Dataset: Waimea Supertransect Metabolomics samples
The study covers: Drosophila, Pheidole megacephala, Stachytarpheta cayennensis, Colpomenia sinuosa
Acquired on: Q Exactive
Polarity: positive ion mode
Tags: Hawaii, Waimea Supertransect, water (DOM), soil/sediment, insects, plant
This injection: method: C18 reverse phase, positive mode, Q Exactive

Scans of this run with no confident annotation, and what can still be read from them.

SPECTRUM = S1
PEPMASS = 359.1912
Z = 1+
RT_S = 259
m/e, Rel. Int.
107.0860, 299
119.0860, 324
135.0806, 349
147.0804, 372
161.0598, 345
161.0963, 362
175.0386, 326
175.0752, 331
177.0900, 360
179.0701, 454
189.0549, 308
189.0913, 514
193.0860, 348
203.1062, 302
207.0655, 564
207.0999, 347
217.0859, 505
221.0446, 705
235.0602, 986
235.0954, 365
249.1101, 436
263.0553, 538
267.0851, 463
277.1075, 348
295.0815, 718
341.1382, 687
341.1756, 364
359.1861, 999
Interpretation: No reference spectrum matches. No confident formula. Low-mass fragments fit 119.0860 C9H11+, 107.0860 C8H11+.

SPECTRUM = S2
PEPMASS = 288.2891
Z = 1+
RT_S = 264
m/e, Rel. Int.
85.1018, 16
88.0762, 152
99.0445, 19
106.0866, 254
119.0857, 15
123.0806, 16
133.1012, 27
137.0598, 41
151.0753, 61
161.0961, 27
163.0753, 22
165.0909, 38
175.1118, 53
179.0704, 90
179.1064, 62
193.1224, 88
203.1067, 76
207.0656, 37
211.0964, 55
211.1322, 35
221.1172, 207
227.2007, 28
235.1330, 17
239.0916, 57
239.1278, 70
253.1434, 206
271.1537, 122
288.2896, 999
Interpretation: Ion formula probably C17H38NO2+.

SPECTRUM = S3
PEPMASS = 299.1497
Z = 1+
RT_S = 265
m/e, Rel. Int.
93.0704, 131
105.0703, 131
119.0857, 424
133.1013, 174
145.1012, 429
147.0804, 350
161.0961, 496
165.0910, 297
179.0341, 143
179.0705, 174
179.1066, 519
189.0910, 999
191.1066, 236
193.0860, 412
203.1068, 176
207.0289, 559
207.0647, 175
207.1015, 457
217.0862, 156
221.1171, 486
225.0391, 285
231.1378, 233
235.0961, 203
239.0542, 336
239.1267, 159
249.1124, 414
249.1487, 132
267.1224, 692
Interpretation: Ion C15H23O6+, likely [M+H]+ of C15H22O6; structure open.
Annotated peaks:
- 267.1224: C14H19O5+
- 249.1124: C14H17O4+
- 235.0961: C13H15O4+
- 221.1171: C13H17O3+
- 217.0862: C13H13O3+
- 207.1015: C12H15O3+
- 203.1068: C13H15O2+
- 193.0860: C11H13O3+
- 191.1066: C12H15O2+
- 189.0910: C12H13O2+
- 179.1066: C11H15O2+
- 179.0705: C10H11O3+
- 165.0910: C10H13O2+
- 161.0961: C11H13O+
- 147.0804: C10H11O+
- 145.1012: C11H13+
- 133.1013: C10H13+
- 119.0857: C9H11+
- 105.0703: C8H9+
- 93.0704: C7H9+

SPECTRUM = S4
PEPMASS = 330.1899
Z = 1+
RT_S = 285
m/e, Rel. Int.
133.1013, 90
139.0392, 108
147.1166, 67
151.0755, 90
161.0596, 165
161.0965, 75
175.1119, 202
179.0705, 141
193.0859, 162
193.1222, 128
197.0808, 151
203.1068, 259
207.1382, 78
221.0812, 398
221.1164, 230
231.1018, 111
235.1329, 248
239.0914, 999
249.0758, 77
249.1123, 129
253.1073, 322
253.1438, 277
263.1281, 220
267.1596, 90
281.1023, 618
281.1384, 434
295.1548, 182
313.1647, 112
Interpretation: Ion C16H28NO6+, likely [M+NH4]+ of C16H24O6; structure open.
Annotated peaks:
- 313.1647: C16H25O6+
- 295.1548: C16H23O5+
- 281.1384: C15H21O5+
- 267.1596: C15H23O4+
- 263.1281: C15H19O4+
- 253.1438: C14H21O4+
- 253.1073: C13H17O5+
- 249.1123: C14H17O4+
- 235.1329: C14H19O3+
- 231.1018: C14H15O3+
- 207.1382: C13H19O2+
- 203.1068: C13H15O2+
- 197.0808: C10H13O4+
- 193.1222: C12H17O2+
- 179.0705: C10H11O3+
- 175.1119: C12H15O+
- 161.0965: C11H13O+
- 161.0596: C10H9O2+
- 151.0755: C9H11O2+
- 147.1166: C11H15+
- 139.0392: C7H7O3+
- 133.1013: C10H13+

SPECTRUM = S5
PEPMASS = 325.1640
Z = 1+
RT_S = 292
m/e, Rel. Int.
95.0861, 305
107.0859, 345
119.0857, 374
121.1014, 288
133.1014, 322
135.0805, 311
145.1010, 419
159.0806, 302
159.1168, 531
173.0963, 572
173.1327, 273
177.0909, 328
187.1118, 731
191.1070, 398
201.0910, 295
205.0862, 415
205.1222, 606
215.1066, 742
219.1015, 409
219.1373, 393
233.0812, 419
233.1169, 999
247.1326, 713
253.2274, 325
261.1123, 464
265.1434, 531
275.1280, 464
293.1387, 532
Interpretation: Ion C17H25O6+, likely [M+H]+ of C17H24O6; structure open.
Annotated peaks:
- 293.1387: C16H21O5+
- 275.1280: C16H19O4+
- 265.1434: C15H21O4+
- 261.1123: C15H17O4+
- 247.1326: C15H19O3+
- 233.1169: C14H17O3+
- 219.1373: C14H19O2+
- 219.1015: C13H15O3+
- 215.1066: C14H15O2+
- 205.1222: C13H17O2+
- 205.0862: C12H13O3+
- 191.1070: C12H15O2+
- 187.1118: C13H15O+
- 177.0909: C11H13O2+
- 173.1327: C13H17+
- 173.0963: C12H13O+
- 159.1168: C12H15+
- 159.0806: C11H11O+
- 145.1010: C11H13+
- 135.0805: C9H11O+
- 133.1014: C10H13+
- 121.1014: C9H13+
- 119.0857: C9H11+
- 107.0859: C8H11+
- 95.0861: C7H11+

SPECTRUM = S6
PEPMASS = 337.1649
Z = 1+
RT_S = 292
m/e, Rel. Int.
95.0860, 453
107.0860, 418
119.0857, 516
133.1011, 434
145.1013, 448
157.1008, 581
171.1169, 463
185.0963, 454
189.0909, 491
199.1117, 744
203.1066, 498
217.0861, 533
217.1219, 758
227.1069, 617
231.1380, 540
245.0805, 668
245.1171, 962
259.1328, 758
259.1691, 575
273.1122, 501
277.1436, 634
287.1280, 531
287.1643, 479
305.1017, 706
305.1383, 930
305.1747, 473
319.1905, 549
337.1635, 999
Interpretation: Ion C18H25O6+, likely [M+H]+ of C18H24O6; structure open.
Annotated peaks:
- 337.1635: C18H25O6+ precursor
- 305.1383: C17H21O5+
- 287.1280: C17H19O4+
- 277.1436: C16H21O4+
- 273.1122: C16H17O4+
- 259.1691: C17H23O2+
- 259.1328: C16H19O3+
- 245.1171: C15H17O3+
- 231.1380: C15H19O2+
- 227.1069: C15H15O2+
- 217.1219: C14H17O2+
- 217.0861: C13H13O3+
- 203.1066: C13H15O2+
- 199.1117: C14H15O+
- 189.0909: C12H13O2+
- 185.0963: C13H13O+
- 171.1169: C13H15+
- 157.1008: C12H13+
- 145.1013: C11H13+
- 133.1011: C10H13+
- 119.0857: C9H11+
- 107.0860: C8H11+
- 95.0860: C7H11+

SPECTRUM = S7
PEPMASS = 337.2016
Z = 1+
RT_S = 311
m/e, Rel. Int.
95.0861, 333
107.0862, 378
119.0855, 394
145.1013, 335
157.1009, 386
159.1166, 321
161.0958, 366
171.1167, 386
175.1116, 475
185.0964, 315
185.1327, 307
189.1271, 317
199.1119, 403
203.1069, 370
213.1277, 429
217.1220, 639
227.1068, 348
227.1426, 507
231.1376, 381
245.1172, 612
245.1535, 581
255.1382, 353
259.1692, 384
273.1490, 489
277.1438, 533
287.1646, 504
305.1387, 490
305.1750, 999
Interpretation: Ion C19H29O5+, likely [M+H]+ of C19H28O5; structure open.
Annotated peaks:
- 305.1750: C18H25O4+
- 287.1646: C18H23O3+
- 277.1438: C16H21O4+
- 273.1490: C17H21O3+
- 259.1692: C17H23O2+
- 255.1382: C17H19O2+
- 245.1535: C16H21O2+
- 231.1376: C15H19O2+
- 227.1426: C16H19O+
- 217.1220: C14H17O2+
- 203.1069: C13H15O2+
- 189.1271: C13H17O+
- 185.1327: C14H17+
- 185.0964: C13H13O+
- 175.1116: C12H15O+
- 171.1167: C13H15+
- 161.0958: C11H13O+
- 159.1166: C12H15+
- 157.1009: C12H13+
- 145.1013: C11H13+
- 119.0855: C9H11+
- 107.0862: C8H11+
- 95.0861: C7H11+

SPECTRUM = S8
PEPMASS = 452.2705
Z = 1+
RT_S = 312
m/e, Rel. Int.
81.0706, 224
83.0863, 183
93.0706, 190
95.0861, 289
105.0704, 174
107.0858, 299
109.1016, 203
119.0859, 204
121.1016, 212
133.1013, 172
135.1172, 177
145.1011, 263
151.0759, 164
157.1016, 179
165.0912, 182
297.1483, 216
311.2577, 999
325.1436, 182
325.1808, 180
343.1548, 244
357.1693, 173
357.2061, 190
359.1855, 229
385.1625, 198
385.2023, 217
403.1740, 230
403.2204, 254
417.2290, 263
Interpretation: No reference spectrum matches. No confident formula. Low-mass fragments fit 157.1016 C12H13+, 145.1011 C11H13+, 135.1172 C10H15+, 133.1013 C10H13+, 121.1016 C9H13+, 119.0859 C9H11+, 109.1016 C8H13+, 107.0858 C8H11+, 105.0704 C8H9+, 95.0861 C7H11+, 93.0706 C7H9+, 83.0863 C6H11+, 81.0706 C6H9+.

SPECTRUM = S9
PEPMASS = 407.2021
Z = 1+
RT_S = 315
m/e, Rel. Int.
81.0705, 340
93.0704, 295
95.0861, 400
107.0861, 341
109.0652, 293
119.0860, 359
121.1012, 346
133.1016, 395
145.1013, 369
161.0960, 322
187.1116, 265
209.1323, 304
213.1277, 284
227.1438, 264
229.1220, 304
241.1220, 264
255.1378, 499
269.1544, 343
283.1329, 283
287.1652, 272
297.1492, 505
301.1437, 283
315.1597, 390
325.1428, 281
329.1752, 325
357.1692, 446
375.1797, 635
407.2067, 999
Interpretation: Reads as calcium adduct ion (CaC14H36N2O7Na+).

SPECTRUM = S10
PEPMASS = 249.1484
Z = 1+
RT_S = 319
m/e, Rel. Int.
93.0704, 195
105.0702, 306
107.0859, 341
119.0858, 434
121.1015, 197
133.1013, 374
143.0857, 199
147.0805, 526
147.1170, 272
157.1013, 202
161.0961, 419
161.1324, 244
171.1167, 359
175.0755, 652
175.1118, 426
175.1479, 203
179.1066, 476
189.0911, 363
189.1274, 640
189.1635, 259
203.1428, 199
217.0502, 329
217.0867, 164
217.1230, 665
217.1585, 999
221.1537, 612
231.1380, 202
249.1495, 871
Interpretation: Composition C15H21O3+; not identified further.
Annotated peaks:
- 249.1495: C15H21O3+ precursor
- 231.1380: C15H19O2+
- 221.1537: C14H21O2+
- 217.1230: C14H17O2+
- 203.1428: C14H19O+
- 189.1274: C13H17O+
- 189.0911: C12H13O2+
- 179.1066: C11H15O2+
- 175.1479: C13H19+
- 175.1118: C12H15O+
- 175.0755: C11H11O2+
- 171.1167: C13H15+
- 161.1324: C12H17+
- 161.0961: C11H13O+
- 157.1013: C12H13+
- 147.1170: C11H15+
- 147.0805: C10H11O+
- 143.0857: C11H11+
- 133.1013: C10H13+
- 121.1015: C9H13+
- 119.0858: C9H11+
- 107.0859: C8H11+
- 105.0702: C8H9+
- 93.0704: C7H9+

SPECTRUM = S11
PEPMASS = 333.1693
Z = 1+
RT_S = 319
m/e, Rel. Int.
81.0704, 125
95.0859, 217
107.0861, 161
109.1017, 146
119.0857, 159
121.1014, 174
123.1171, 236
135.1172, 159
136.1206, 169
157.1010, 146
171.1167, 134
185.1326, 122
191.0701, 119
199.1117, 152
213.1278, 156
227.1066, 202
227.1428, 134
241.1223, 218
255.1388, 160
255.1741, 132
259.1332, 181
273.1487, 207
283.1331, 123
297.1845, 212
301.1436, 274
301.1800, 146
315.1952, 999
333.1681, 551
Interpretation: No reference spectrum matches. No confident formula. Neutral losses: CH4O to 301.1436, C2H4O2 to 273.1487, C6H10O5 to 171.1167. Low-mass fragments fit 171.1167 C13H15+, 157.1010 C12H13+, 135.1172 C10H15+, 123.1171 C9H15+, 121.1014 C9H13+, 119.0857 C9H11+, 109.1017 C8H13+, 107.0861 C8H11+, 95.0859 C7H11+, 81.0704 C6H9+.

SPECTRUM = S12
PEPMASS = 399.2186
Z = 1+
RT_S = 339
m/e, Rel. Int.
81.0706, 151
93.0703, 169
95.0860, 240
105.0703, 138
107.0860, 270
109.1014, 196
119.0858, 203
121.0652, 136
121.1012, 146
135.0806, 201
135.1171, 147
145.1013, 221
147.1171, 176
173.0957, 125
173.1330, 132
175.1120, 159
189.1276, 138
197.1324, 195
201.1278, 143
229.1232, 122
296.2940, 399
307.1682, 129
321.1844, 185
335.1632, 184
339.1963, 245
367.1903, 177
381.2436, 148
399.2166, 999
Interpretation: Ion formula probably C24H31O5+. A better scan would help confirm this.
Structure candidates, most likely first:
- Methylprednisolone acetate, CC(=O)OCC(=O)C1(O)CCC2C3CC(C)C4=CC(=O)C=CC4(C)C3C(O)CC21C as [M+H-H2O]+ 21%
- CCOC(=O)C(=O)C1(O)C(C)CC2C3CCC4=CC(=O)C=CC4(C)C3=CCC21C as [M+H]+ 3%
- other 76%
Annotated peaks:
- 399.2166: C24H31O5+ precursor
- 367.1903: C23H27O4+
- 339.1963: C22H27O3+
- 335.1632: C22H23O3+
- 321.1844: C22H25O2+
- 229.1232: C15H17O2+
- 201.1278: C14H17O+
- 197.1324: C15H17+
- 189.1276: C13H17O+
- 175.1120: C12H15O+
- 173.1330: C13H17+
- 173.0957: C12H13O+
- 147.1171: C11H15+
- 145.1013: C11H13+
- 135.1171: C10H15+
- 135.0806: C9H11O+
- 121.1012: C9H13+
- 121.0652: C8H9O+
- 119.0858: C9H11+
- 109.1014: C8H13+
- 107.0860: C8H11+
- 105.0703: C8H9+
- 95.0860: C7H11+
- 93.0703: C7H9+
- 81.0706: C6H9+

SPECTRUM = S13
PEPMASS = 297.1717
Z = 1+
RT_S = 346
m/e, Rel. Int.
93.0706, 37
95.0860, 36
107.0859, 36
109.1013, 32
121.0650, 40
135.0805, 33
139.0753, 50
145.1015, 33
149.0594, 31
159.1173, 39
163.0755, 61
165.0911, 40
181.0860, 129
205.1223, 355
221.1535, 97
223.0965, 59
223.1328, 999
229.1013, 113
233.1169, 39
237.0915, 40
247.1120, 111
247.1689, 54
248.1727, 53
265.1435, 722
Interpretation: Ion C16H25O5+, likely [M+H]+ of C16H24O5; structure open.
Annotated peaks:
- 265.1435: C15H21O4+
- 223.1328: C13H19O3+
- 223.0965: C12H15O4+
- 221.1535: C14H21O2+
- 205.1223: C13H17O2+
- 181.0860: C10H13O3+
- 165.0911: C10H13O2+
- 163.0755: C10H11O2+
- 139.0753: C8H11O2+
- 121.0650: C8H9O+

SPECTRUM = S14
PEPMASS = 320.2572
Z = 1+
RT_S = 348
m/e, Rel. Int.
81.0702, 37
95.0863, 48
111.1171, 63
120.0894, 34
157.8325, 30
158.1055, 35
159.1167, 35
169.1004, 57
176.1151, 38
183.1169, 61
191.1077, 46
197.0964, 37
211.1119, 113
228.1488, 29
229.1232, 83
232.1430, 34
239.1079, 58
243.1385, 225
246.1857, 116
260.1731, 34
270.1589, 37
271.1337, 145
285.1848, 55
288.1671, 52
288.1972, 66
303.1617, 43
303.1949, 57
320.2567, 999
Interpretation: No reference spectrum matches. No confident formula. Low-mass fragments fit 159.1167 C12H15+, 111.1171 C8H15+, 95.0863 C7H11+, 81.0702 C6H9+.

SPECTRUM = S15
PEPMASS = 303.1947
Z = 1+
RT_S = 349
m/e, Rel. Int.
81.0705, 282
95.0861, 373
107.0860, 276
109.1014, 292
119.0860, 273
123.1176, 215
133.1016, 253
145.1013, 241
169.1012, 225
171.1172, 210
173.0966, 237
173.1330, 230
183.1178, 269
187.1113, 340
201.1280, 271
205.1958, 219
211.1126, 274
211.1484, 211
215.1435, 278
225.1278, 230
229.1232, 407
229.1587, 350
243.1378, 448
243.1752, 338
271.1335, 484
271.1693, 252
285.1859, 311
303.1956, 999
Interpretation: Composition C19H27O3+; not identified further.
Annotated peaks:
- 303.1956: C19H27O3+ precursor
- 285.1859: C19H25O2+
- 271.1693: C18H23O2+
- 243.1752: C17H23O+
- 243.1378: C16H19O2+
- 229.1587: C16H21O+
- 229.1232: C15H17O2+
- 225.1278: C16H17O+
- 215.1435: C15H19O+
- 211.1484: C16H19+
- 205.1958: C15H25+
- 201.1280: C14H17O+
- 187.1113: C13H15O+
- 183.1178: C14H15+
- 173.1330: C13H17+
- 173.0966: C12H13O+
- 171.1172: C13H15+
- 169.1012: C13H13+
- 145.1013: C11H13+
- 133.1016: C10H13+
- 123.1176: C9H15+
- 119.0860: C9H11+
- 109.1014: C8H13+
- 107.0860: C8H11+
- 95.0861: C7H11+
- 81.0705: C6H9+

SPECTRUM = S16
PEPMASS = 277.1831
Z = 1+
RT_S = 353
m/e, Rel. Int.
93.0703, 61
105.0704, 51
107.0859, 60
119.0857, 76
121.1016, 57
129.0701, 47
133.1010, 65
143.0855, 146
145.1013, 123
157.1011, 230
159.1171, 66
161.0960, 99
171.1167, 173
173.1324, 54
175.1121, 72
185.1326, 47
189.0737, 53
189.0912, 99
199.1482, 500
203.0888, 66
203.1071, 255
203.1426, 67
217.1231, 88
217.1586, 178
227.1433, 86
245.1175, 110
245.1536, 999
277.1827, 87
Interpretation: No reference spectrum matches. No confident formula.

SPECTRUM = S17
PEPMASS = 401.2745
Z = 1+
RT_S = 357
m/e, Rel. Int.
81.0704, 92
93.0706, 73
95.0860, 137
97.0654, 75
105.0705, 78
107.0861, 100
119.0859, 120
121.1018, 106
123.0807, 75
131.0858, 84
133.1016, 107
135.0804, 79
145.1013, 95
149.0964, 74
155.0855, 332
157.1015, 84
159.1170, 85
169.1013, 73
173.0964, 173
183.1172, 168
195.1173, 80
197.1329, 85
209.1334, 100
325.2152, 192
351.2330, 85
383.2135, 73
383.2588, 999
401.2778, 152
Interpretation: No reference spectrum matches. No confident formula. Low-mass fragments fit 169.1013 C13H13+, 159.1170 C12H15+, 157.1015 C12H13+, 155.0855 C12H11+, 145.1013 C11H13+, 133.1016 C10H13+, 131.0858 C10H11+, 121.1018 C9H13+, 119.0859 C9H11+, 107.0861 C8H11+, 105.0705 C8H9+, 97.0654 C6H9O+, 95.0860 C7H11+, 93.0706 C7H9+, 81.0704 C6H9+.

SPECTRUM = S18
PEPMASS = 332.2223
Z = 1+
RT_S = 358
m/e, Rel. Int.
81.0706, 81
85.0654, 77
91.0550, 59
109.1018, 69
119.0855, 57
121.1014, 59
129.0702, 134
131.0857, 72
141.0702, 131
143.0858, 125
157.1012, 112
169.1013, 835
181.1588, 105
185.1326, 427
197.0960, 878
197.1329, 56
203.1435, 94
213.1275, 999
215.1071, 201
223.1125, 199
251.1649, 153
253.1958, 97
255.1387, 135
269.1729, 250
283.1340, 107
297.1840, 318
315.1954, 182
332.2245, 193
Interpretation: Ion formula probably C20H30NO3+.
Annotated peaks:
- 332.2245: C20H30NO3+ precursor
- 315.1954: C20H27O3+
- 255.1387: C17H19O2+
- 253.1958: C19H25+
- 251.1649: C15H23O3+
- 215.1071: C14H15O2+
- 213.1275: C15H17O+
- 203.1435: C14H19O+
- 197.1329: C15H17+
- 185.1326: C14H17+
- 181.1588: C12H21O+
- 169.1013: C13H13+
- 157.1012: C12H13+
- 143.0858: C11H11+
- 141.0702: C11H9+
- 131.0857: C10H11+
- 129.0702: C10H9+
- 121.1014: C9H13+
- 119.0855: C9H11+
- 109.1018: C8H13+
- 91.0550: C7H7+
- 85.0654: C5H9O+
- 81.0706: C6H9+

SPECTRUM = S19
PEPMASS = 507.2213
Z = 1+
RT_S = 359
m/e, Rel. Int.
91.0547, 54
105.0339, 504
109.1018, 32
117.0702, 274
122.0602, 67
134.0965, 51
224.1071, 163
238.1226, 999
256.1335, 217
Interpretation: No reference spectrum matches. Candidate ion formulas, none certain: C21H35N2O12+, score 0.17. Low-mass fragments fit 134.0965 C9H12N+, 117.0702 C9H9+, 91.0547 C7H7+.
